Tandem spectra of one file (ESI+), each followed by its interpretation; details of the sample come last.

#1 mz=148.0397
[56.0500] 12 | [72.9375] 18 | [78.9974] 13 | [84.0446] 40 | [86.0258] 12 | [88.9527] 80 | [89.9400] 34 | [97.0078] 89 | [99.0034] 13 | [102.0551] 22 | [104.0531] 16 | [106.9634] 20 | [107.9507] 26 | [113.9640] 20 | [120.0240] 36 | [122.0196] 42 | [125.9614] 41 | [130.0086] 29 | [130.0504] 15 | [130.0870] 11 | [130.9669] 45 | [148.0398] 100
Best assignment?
Best ion formula, uncertain: C8H6NO2+. The call may need more than this one scan. Some main peaks are unassigned, so the spectrum may be mixed. Retention time: 11 s.

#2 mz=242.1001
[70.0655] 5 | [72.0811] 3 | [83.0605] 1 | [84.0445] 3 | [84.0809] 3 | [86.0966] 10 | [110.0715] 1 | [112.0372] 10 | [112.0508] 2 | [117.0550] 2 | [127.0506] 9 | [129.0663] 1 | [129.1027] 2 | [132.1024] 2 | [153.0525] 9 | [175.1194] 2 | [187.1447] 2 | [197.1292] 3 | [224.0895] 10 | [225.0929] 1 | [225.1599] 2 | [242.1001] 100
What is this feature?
[M+Na]+ of C9H17NO5, probably pantothenic acid, CC(C)(CO)C(O)C(=O)NCCC(=O)O. A better scan would help confirm this. Retention time: 36 s.
Assigned peaks: 242.1001: C9H17NNaO5+ (precursor); 224.0895: C9H15NNaO4+ (H2O lost); 153.0525: C6H10NaO3+ (C3H7NO2 lost); 132.1024: C6H14NO2+ (C3H3NaO3 lost); 117.0550: C5H9O3+ (C4H8NNaO2 lost); 112.0372: C3H7NNaO2+ (C6H10O3 lost); 86.0966: C5H12N+ (C4H5NaO5 lost); 84.0809: C5H10N+ (C4H7NaO5 lost); 84.0445: C4H6NO+ (C5H11NaO4 lost); 72.0811: C4H10N+ (C5H7NaO5 lost); 70.0655: C4H8N+ (C5H9NaO5 lost)
Possible structures for C9H17NO5 [M+Na]+ (probability): pantothenic acid, CC(C)(CO)C(O)C(=O)NCCC(=O)O: 0.71; not listed: 0.29

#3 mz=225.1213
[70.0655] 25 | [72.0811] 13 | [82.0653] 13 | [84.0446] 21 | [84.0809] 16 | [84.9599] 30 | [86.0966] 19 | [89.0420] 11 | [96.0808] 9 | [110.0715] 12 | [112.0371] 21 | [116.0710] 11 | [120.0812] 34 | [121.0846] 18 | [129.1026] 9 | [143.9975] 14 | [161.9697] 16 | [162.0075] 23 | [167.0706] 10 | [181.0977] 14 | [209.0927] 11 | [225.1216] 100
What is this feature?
Ion formula C9H18N2NaO3+; adduct and structure open. This ion alone may not settle the call. Retention time: 38 s.

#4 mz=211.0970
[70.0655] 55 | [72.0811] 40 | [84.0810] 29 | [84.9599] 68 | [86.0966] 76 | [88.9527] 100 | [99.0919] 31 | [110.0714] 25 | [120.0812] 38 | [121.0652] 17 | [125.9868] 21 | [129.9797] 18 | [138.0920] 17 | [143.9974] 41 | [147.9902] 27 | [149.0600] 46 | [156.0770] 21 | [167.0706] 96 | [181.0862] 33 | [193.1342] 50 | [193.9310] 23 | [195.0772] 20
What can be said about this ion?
Neutral losses: CH2O to 181.0862. Fragments with one fitting formula: 156.0770 C6H10N3O2+, 138.0920 C8H12NO+, 121.0652 C8H9O+, 120.0812 C8H10N+, 110.0714 C5H8N3+, 99.0919 C5H11N2+, 72.0811 C4H10N+, 70.0655 C4H8N+. No formula scored well. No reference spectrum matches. Retention time: 53 s.

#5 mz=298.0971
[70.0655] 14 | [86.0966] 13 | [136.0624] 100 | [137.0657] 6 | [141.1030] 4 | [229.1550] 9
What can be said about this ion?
[M+H]+ of C11H15N5O3S, probably 5'-methylthioadenosine, CSCC1OC(n2cnc3c(N)ncnc32)C(O)C1O. Class: 5'-deoxyribonucleosides. Retention time: 67 s.
Assigned peaks: 141.1030: C7H13N2O+ (C4H3N3O2S lost); 136.0624: C5H6N5+ protonated adenine; 86.0966: C5H12N+; 70.0655: C4H8N+
Possible structures for C11H15N5O3S [M+H]+ (probability): 5'-methylthioadenosine, CSCC1OC(n2cnc3c(N)ncnc32)C(O)C1O: 0.85; not listed: 0.15

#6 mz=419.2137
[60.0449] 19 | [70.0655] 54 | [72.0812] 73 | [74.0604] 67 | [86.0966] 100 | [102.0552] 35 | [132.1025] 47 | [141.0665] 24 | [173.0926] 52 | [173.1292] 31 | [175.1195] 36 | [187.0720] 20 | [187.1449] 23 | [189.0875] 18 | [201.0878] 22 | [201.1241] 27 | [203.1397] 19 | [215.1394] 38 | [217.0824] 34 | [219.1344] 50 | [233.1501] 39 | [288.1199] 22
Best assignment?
Likely formula C17H30N4O8 ([M+H]+, ion C17H31N4O8+). Retention time: 79 s.
Assigned peaks: 288.1199: C11H18N3O6+ (C6H13NO2 lost); 233.1501: C10H21N2O4+ (C7H10N2O4 lost); 219.1344: C9H19N2O4+; 217.0824: C8H13N2O5+; 215.1394: C10H19N2O3+; 203.1397: C9H19N2O3+; 201.1241: C9H17N2O3+; 201.0878: C8H13N2O4+; 189.0875: C7H13N2O4+; 187.1449: C9H19N2O2+; 187.0720: C7H11N2O4+; 175.1195: C6H15N4O2+; 173.1292: C8H17N2O2+; 173.0926: C7H13N2O3+; 141.0665: C6H9N2O2+; 132.1025: C6H14NO2+; 102.0552: C4H8NO2+; 86.0966: C5H12N+; 74.0604: C3H8NO+; 72.0812: C4H10N+; 70.0655: C4H8N+; 60.0449: C2H6NO+

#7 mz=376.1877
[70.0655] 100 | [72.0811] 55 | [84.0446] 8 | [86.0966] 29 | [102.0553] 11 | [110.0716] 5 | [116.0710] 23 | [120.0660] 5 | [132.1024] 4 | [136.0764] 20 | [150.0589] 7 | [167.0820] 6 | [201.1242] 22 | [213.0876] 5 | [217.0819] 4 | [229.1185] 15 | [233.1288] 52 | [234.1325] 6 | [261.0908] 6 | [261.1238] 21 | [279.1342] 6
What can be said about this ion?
Best ion formula, uncertain: C19H26N3O5+. Retention time: 81 s.
Assigned peaks: 279.1342: C14H19N2O4+ (C5H7NO lost); 261.1238: C14H17N2O3+ (C5H9NO2 lost); 261.0908: C18H13O2+ (CH13N3O3 lost); 233.1288: C13H17N2O2+ (C6H9NO3 lost); 229.1185: C10H17N2O4+ (C9H9NO lost); 217.0819: C8H13N2O5+ (C11H13N lost); 213.0876: C9H13N2O4+ (C10H13NO lost); 201.1242: C9H17N2O3+ (C10H9NO2 lost); 167.0820: C8H11N2O2+; 136.0764: C8H10NO+; 132.1024: C6H14NO2+; 120.0660: C4H10NO3+; 116.0710: C5H10NO2+; 110.0716: C5H8N3+; 102.0553: C4H8NO2+; 86.0966: C5H12N+; 84.0446: C4H6NO+; 72.0811: C4H10N+; 70.0655: C4H8N+

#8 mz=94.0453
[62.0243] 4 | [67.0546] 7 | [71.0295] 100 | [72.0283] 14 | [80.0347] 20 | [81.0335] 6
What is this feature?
No formula scored well. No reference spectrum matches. Retention time: 89 s.

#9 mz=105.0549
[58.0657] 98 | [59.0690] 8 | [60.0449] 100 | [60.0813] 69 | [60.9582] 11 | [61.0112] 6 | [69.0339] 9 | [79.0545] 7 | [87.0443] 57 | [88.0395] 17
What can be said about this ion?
Likely formula C4H8O3 ([M+H]+, ion C4H9O3+). Retention time: 102 s.

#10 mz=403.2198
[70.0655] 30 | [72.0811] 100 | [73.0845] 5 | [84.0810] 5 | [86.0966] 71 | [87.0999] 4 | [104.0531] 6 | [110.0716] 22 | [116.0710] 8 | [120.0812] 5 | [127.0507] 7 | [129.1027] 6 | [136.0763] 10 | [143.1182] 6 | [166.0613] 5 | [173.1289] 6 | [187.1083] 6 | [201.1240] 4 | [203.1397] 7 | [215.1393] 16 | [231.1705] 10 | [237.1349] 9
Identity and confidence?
Likely formula C17H30N4O7 ([M+H]+, ion C17H31N4O7+). Retention time: 113 s.
Assigned peaks: 237.1349: C11H17N4O2+ (C6H14O5 lost); 231.1705: C11H23N2O3+ (C6H8N2O4 lost); 215.1393: C10H19N2O3+ (C7H12N2O4 lost); 203.1397: C9H19N2O3+; 201.1240: C9H17N2O3+; 187.1083: C8H15N2O3+; 173.1289: C8H17N2O2+; 166.0613: C7H8N3O2+; 143.1182: C7H15N2O+; 136.0763: C8H10NO+; 129.1027: C6H13N2O+; 127.0507: C5H7N2O2+; 120.0812: C8H10N+; 116.0710: C5H10NO2+; 110.0716: C5H8N3+; 86.0966: C5H12N+; 84.0810: C5H10N+; 72.0811: C4H10N+; 70.0655: C4H8N+

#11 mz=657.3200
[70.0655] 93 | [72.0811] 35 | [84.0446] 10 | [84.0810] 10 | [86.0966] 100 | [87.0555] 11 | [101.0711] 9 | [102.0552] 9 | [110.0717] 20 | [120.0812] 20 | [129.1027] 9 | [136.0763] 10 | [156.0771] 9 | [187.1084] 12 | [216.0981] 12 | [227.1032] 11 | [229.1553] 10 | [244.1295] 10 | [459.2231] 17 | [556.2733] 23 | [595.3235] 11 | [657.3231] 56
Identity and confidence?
Likely formula C30H46N6O9 ([M+Na]+, ion C30H46N6NaO9+). This ion alone may not settle the call. Retention time: 134 s.
Assigned peaks: 657.3231: C30H46N6NaO9+ (precursor); 595.3235: C29H44N6NaO6+ (CH2O3 lost); 459.2231: C21H32N4NaO6+ (C9H14N2O3 lost); 244.1295: C10H18N3O4+; 229.1553: C11H21N2O3+; 227.1032: C10H15N2O4+; 216.0981: C8H14N3O4+; 187.1084: C8H15N2O3+; 156.0771: C6H10N3O2+; 136.0763: C8H10NO+; 129.1027: C6H13N2O+; 120.0812: C8H10N+; 110.0717: C5H8N3+; 102.0552: C4H8NO2+; 101.0711: C4H9N2O+; 87.0555: C3H7N2O+; 86.0966: C5H12N+; 84.0810: C5H10N+; 84.0446: C4H6NO+; 72.0811: C4H10N+; 70.0655: C4H8N+

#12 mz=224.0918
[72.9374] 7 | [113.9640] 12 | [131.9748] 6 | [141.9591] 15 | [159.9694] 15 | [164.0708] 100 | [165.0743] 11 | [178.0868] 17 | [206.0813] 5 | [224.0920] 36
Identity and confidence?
Best ion formula, uncertain: C11H14NO4+. The call may need more than this one scan. Retention time: 176 s.
Assigned peaks: 224.0920: C11H14NO4+ (precursor); 206.0813: C11H12NO3+ (H2O lost); 178.0868: C10H12NO2+ (CH2O2 lost); 164.0708: C9H10NO2+ (C2H4O2 lost)

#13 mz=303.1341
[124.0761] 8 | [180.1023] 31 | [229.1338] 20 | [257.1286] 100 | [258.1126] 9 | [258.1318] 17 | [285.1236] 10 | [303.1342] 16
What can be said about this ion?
Ion formula C16H19N2O4+; adduct and structure open. A better scan would help confirm this. Retention time: 178 s.
Assigned peaks: 303.1342: C16H19N2O4+ (precursor); 285.1236: C16H17N2O3+ (H2O lost); 258.1126: C15H16NO3+ (CH3NO lost); 257.1286: C15H17N2O2+ (CH2O2 lost); 229.1338: C14H17N2O+ (C2H2O3 lost); 180.1023: C10H14NO2+ (C6H5NO2 lost); 124.0761: C7H10NO+ (C9H9NO3 lost)

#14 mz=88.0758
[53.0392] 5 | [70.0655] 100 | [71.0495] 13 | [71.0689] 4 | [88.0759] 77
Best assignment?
Likely formula C4H9NO ([M+H]+, ion C4H10NO+). A better scan would help confirm this. Retention time: 185 s.
Assigned peaks: 88.0759: C4H10NO+ (precursor); 71.0495: C4H7O+ (NH3 lost); 70.0655: C4H8N+ (H2O lost); 53.0392: C4H5+ (H2O + NH3 lost)
Possible structures for C4H9NO [M+H]+ (probability): 4-Aminobutanal, NCCCC=O: 0.12; not listed: 0.88

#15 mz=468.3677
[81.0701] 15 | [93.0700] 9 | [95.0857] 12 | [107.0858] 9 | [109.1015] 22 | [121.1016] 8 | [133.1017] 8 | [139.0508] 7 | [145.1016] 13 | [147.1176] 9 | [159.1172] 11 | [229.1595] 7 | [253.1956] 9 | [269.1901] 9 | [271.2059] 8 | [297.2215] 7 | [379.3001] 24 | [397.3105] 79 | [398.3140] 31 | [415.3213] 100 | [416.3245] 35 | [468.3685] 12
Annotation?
[M+NH4]+ of C27H46O5, probably trihydroxycholestanoic acid, CC(CCCC(C)C1CCC2C3C(O)CC4CC(O)CCC4(C)C3CC(O)C12C)C(=O)O. Class: Steroids and steroid derivatives. Retention time: 220 s.
Assigned peaks: 468.3685: C27H50NO5+ (precursor); 415.3213: C27H43O3+ (2 H2O + NH3 lost); 397.3105: C27H41O2+ (H9NO3 lost); 379.3001: C27H39O+ (H11NO4 lost); 253.1956: C19H25+; 229.1595: C16H21O+; 159.1172: C12H15+; 147.1176: C11H15+; 145.1016: C11H13+; 133.1017: C10H13+; 121.1016: C9H13+; 109.1015: C8H13+; 107.0858: C8H11+; 95.0857: C7H11+; 93.0700: C7H9+; 81.0701: C6H9+
Possible structures for C27H46O5 [M+NH4]+ (probability): trihydroxycholestanoic acid, CC(CCCC(C)C1CCC2C3C(O)CC4CC(O)CCC4(C)C3CC(O)C12C)C(=O)O: 0.74; CC(CCCC(C)C1CC(O)C2C3C(O)CC4CC(O)CCC4(C)C3CCC12C)C(=O)O: 0.03; not listed: 0.23

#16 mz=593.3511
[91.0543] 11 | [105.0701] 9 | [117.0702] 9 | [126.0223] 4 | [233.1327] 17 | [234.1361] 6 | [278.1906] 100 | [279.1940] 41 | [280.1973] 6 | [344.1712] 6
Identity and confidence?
Fragments with one fitting formula: 117.0702 C9H9+, 105.0701 C8H9+, 91.0543 C7H7+. No formula scored well. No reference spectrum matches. Retention time: 225 s.

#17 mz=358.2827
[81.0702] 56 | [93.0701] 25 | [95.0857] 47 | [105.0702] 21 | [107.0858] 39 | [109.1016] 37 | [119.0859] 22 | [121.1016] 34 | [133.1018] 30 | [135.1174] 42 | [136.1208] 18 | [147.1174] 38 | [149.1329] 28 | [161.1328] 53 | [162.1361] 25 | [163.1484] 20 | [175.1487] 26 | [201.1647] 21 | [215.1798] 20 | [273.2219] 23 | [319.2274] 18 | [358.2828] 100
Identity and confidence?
Fragments with one fitting formula: 163.1484 C12H19+, 161.1328 C12H17+, 149.1329 C11H17+, 147.1174 C11H15+, 135.1174 C10H15+, 133.1018 C10H13+, 121.1016 C9H13+, 119.0859 C9H11+, 109.1016 C8H13+, 107.0858 C8H11+, 105.0702 C8H9+, 95.0857 C7H11+, 93.0701 C7H9+, 81.0702 C6H9+. No formula scored well. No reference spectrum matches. Retention time: 262 s.

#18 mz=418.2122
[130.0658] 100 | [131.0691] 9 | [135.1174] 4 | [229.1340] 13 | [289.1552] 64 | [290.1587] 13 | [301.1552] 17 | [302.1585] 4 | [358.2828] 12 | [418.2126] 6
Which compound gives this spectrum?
Likely formula C25H27N3O3 ([M+H]+, ion C25H28N3O3+). Retention time: 270 s.
Assigned peaks: 418.2126: C25H28N3O3+ (precursor); 301.1552: C17H21N2O3+ (C8H7N lost); 289.1552: C16H21N2O3+ (C9H7N lost); 229.1340: C14H17N2O+ (C11H11NO2 lost); 135.1174: C10H15+; 130.0658: C9H8N+

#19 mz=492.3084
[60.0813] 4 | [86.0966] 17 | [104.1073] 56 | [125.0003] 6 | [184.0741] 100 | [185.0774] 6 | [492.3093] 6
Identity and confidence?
A weak lead: LPC 16:2, C24H46NO7P, [M+H]+. Retention time: 286 s.
Assigned peaks: 492.3093: C24H47NO7P+ (precursor); 184.0741: C5H15NO4P+; 125.0003: C2H6O4P+; 104.1073: C5H14NO+; 86.0966: C5H12N+; 60.0813: C3H10N+

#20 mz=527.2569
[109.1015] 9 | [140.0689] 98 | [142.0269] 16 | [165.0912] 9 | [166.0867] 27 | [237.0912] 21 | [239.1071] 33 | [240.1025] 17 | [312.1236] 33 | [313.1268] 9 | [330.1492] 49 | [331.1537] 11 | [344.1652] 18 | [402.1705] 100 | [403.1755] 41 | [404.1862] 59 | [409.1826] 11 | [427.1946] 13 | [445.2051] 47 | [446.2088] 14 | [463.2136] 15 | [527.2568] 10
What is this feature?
Fragments with one fitting formula: 109.1015 C8H13+. No formula scored well. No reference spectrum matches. Retention time: 288 s.

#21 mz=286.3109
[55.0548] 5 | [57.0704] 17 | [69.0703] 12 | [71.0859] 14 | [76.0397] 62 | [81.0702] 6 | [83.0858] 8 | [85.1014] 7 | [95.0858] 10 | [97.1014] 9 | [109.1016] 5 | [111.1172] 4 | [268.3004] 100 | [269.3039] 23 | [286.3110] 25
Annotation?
Likely formula C18H39NO ([M+H]+, ion C18H40NO+). Retention time: 316 s.
Assigned peaks: 286.3110: C18H40NO+ (precursor); 268.3004: C18H38N+ (H2O lost); 111.1172: C8H15+ (C10H25NO lost); 109.1016: C8H13+ (C10H27NO lost); 97.1014: C7H13+ (C11H27NO lost); 95.0858: C7H11+ (C11H29NO lost); 85.1014: C6H13+; 83.0858: C6H11+; 81.0702: C6H9+; 71.0859: C5H11+; 69.0703: C5H9+; 57.0704: C4H9+; 55.0548: C4H7+

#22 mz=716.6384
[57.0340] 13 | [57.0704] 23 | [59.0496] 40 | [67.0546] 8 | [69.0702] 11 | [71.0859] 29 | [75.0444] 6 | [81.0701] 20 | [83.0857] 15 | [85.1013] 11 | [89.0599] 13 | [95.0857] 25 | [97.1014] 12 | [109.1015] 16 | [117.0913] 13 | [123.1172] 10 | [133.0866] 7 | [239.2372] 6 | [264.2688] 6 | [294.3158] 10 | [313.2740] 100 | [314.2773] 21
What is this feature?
Fragments with one fitting formula: 133.0866 C6H13O3+, 123.1172 C9H15+, 117.0913 C6H13O2+, 109.1015 C8H13+, 97.1014 C7H13+, 95.0857 C7H11+, 89.0599 C4H9O2+, 85.1013 C6H13+, 83.0857 C6H11+, 81.0701 C6H9+, 75.0444 C3H7O2+, 71.0859 C5H11+, 69.0702 C5H9+, 67.0546 C5H7+, 59.0496 C3H7O+, 57.0704 C4H9+, 57.0340 C3H5O+. Ranked ion formulas (unconfirmed): C42H86NO7+ (score 0.36, explains 95%). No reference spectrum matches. Retention time: 370 s.

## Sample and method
Organism or sample type: Mus musculus
Mass spectrometer: Q-Exactive
Material: feces
Genotype: Apoe knockout
Study: ApoEKO IHC mousegut
